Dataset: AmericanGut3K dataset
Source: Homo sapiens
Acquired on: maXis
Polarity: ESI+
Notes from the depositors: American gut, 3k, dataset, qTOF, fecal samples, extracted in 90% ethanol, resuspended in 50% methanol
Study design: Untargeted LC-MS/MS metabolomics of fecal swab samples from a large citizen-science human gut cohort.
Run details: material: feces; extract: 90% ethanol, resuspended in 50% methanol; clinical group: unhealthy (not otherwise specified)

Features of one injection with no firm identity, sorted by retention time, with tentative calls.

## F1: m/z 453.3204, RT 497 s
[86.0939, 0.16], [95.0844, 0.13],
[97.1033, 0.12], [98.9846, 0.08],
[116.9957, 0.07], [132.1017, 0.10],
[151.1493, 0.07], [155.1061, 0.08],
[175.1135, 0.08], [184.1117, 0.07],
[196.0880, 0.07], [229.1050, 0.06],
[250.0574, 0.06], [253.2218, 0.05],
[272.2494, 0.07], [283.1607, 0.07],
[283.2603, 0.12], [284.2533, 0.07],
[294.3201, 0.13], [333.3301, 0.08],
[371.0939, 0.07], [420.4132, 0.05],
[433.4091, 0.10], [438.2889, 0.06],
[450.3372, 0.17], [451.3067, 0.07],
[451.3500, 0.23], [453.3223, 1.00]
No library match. No formula scored well. By mass alone: 155.1061 C9H15O2+, 132.1017 C6H14NO2+.

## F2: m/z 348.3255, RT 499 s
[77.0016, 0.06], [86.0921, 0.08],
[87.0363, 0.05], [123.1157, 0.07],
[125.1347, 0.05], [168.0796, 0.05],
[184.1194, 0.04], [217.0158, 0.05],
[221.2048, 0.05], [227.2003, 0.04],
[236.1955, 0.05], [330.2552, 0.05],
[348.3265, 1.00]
Best ion formula, uncertain: C23H42NO+. This scan alone may not settle the call.

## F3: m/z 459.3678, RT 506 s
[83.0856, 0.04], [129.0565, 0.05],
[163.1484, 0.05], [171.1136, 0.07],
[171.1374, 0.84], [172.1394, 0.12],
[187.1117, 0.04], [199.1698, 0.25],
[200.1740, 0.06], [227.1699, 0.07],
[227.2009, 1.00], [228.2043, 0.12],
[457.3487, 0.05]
Best ion formula, uncertain: C26H51O6+. This scan alone may not settle the call.
Assigned peaks: m/z 227.2009 C14H27O2+; m/z 187.1117 C13H15O+; m/z 171.1374 C10H19O2+; m/z 163.1484 C12H19+; m/z 83.0856 C6H11+
Possible structures for C26H50O6 [M+H]+ (probability): 6% 2-[2-(2-octanoyloxyethoxy)ethoxy]ethyl dodecanoate, CCCCCCCCCCCC(=O)OCCOCCOCCOC(=O)CCCCCCC; 5% 2-[2-[2-(2-ethylhexanoyloxy)ethoxy]ethoxy]ethyl dodecanoate, CCCCCCCCCCCC(=O)OCCOCCOCCOC(=O)C(CC)CCCC; 89% none of these

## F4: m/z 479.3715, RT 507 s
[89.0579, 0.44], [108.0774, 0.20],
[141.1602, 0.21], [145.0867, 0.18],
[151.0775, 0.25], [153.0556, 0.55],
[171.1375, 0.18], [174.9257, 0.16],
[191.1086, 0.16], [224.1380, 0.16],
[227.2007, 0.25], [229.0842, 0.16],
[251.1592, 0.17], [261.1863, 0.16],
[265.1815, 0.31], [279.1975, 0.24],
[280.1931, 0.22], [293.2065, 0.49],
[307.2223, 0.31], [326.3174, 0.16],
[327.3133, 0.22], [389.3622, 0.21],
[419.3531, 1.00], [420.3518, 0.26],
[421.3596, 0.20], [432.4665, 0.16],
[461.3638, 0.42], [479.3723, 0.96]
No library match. No formula scored well. By mass alone: 171.1375 C10H19O2+.

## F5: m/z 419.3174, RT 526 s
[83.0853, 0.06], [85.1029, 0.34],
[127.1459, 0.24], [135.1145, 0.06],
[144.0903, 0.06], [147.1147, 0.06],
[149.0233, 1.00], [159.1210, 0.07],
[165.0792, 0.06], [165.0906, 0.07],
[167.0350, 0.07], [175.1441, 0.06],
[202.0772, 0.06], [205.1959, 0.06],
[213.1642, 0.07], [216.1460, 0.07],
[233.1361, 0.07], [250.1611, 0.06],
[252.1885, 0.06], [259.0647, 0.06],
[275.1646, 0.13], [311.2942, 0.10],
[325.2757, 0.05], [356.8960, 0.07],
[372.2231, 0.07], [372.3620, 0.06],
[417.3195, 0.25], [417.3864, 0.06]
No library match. No formula scored well. By mass alone: 165.0906 C10H13O2+, 83.0853 C6H11+.

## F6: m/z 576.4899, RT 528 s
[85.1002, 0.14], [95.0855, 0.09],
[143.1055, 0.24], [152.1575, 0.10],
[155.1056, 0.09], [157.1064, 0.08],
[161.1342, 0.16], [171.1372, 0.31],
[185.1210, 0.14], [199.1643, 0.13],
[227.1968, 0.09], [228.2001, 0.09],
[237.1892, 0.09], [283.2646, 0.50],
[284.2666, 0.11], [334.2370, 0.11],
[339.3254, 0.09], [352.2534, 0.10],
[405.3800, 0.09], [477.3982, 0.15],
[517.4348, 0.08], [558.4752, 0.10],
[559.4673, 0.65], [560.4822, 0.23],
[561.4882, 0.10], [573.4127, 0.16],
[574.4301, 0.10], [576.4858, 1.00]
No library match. No formula scored well. By mass alone: 171.1372 C10H19O2+, 95.0855 C7H11+.

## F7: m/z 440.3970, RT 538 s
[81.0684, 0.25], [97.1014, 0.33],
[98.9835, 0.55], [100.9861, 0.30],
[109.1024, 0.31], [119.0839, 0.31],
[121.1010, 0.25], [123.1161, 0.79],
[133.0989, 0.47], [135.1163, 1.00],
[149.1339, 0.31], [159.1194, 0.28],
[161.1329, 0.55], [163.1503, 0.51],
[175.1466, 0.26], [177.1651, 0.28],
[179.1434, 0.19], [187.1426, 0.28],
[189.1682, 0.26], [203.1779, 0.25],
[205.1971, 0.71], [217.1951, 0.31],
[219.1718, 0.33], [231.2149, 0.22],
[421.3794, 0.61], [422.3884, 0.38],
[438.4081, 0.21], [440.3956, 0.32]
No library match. No formula scored well. By mass alone: 135.1163 C10H15+, 123.1161 C9H15+, 121.1010 C9H13+, 97.1014 C7H13+.

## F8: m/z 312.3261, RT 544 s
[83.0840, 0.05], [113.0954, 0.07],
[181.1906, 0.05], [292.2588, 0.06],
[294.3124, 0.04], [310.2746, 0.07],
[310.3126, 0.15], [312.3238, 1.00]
Best ion formula, uncertain: C20H42NO+.

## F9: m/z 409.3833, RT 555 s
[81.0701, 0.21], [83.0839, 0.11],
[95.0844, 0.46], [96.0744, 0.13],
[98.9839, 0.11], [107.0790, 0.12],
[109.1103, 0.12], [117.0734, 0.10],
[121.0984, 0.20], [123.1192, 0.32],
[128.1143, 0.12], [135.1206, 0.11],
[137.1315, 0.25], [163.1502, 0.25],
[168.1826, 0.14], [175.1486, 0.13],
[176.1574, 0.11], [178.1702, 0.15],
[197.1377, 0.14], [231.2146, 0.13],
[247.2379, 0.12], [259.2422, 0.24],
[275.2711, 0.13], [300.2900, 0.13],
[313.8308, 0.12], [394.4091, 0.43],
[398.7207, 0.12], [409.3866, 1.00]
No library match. No formula scored well. By mass alone: 81.0701 C6H9+.

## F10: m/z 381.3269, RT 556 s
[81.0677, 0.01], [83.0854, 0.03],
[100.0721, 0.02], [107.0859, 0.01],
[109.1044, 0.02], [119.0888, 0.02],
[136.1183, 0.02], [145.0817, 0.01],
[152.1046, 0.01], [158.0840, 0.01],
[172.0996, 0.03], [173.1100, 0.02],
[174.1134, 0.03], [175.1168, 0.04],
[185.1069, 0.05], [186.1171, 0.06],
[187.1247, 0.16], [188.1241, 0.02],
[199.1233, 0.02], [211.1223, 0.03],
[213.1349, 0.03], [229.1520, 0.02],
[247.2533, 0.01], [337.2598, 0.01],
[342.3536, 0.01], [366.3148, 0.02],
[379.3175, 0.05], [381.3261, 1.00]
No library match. No formula scored well. By mass alone: 83.0854 C6H11+.

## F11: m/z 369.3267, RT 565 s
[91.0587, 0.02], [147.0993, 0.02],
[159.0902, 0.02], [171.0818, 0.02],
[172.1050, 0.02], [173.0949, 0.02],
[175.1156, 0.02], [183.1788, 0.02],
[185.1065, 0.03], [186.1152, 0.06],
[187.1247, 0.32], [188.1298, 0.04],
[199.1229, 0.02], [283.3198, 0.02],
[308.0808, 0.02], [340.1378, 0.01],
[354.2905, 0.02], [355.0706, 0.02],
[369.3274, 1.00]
Best ion formula, uncertain: C25H41N2+. This scan alone may not settle the call.

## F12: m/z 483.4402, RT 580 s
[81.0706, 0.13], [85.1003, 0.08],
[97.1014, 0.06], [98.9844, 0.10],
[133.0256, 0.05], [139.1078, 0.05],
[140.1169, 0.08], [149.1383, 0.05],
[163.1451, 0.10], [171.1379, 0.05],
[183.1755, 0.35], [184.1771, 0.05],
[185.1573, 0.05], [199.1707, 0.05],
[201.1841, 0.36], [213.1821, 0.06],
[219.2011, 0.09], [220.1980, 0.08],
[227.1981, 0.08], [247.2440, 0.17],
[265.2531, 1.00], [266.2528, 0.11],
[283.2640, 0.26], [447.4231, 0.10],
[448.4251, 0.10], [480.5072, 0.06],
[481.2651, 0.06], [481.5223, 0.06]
Composition C30H59O4+; not identified further. This scan alone may not settle the call.

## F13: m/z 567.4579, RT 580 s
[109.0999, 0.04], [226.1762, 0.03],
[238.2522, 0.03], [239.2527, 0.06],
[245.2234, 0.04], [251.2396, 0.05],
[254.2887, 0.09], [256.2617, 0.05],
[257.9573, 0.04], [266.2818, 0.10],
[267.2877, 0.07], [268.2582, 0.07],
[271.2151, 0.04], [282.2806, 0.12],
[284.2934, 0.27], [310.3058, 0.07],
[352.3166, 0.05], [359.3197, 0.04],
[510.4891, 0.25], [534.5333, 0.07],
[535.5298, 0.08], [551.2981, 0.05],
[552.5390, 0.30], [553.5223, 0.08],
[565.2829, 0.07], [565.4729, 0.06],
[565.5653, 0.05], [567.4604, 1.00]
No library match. No formula scored well.

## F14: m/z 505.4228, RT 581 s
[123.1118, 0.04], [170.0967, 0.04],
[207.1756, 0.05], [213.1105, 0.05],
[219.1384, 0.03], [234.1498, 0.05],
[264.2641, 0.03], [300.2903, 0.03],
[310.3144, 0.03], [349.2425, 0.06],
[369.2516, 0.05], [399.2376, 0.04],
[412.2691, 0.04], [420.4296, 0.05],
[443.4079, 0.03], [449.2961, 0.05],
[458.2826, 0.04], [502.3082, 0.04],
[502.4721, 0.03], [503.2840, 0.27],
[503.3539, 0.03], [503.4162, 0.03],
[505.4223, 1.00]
Best ion formula, uncertain: C30H58NaO4+. This ion alone may not settle the call.

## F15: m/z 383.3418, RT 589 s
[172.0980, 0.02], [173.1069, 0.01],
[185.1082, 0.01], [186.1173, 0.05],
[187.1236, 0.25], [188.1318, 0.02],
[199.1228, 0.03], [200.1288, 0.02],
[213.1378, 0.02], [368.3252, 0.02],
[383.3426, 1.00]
Best ion formula, uncertain: C26H43N2+. This scan alone may not settle the call.
